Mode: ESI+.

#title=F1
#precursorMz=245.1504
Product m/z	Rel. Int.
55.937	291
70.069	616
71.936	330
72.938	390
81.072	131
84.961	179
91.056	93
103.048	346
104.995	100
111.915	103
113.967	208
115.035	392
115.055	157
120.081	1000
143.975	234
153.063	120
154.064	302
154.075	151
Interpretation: Unknown. Retention time: 22.7 min.

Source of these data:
Source given for the study: vinegar
Instrument: Agilent 5977B,  TripleTOF5600
Material: commercial vinegar
Dataset: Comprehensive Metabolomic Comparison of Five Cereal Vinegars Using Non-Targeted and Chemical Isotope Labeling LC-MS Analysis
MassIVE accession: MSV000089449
